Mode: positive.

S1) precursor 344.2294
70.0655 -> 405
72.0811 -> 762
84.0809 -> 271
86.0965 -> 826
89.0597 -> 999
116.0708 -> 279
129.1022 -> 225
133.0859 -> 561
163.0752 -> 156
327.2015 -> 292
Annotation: Best ion formula, uncertain: C14H34NO8+. Eluted at 1.9 min.
Annotated peaks: 89.0597 C4H9O2+; 133.0859 C6H13O3+; 163.0752 C10H11O2+; 327.2015 C14H31O8+ (loss of NH3)

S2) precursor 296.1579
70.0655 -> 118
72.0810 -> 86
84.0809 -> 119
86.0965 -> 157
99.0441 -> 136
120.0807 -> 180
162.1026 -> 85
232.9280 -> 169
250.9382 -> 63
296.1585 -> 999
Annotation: Best ion formula, uncertain: C14H22N3O4+. A better scan would help confirm this. Eluted at 1.9 min.
Ranked candidates for C14H18N2O4 [M+NH4]+: tyrosyl-proline, NC(Cc1ccc(O)cc1)C(=O)N1CCCC1C(=O)O: 0.11; prolyltyrosine, O=C(O)C(Cc1ccc(O)cc1)NC(=O)C1CCCN1: 0.04; none of these: 0.85
Annotated peaks: 70.0655 C4H8N+; 72.0810 C4H10N+; 84.0809 C5H10N+; 86.0965 C5H12N+; 99.0441 C5H7O2+; 120.0807 C8H10N+; 162.1026 C9H12N3+; 296.1585 C14H22N3O4+ precursor

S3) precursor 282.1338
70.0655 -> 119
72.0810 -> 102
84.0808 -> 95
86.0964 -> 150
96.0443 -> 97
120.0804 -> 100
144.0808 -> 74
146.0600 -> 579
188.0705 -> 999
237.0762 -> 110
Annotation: C14H20NO5+; most likely C14H19NO5 as [M+H]+. No structure assigned. Eluted at 1.9 min.
Annotated peaks: 70.0655 C4H8N+; 72.0810 C4H10N+; 84.0808 C5H10N+; 86.0964 C5H12N+; 96.0443 C5H6NO+; 120.0804 C8H10N+; 144.0808 C10H10N+; 146.0600 C9H8NO+; 188.0705 C11H10NO2+ (loss of C3H10O3); 237.0762 C12H13O5+ (loss of C2H7N)

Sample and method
Organism: Mus musculus
Mass spectrometer: Q Exactive
Material: feces
Method: C18 UHPLC, Q Exactive, positive mode
Strain: C57BL/6N
Study: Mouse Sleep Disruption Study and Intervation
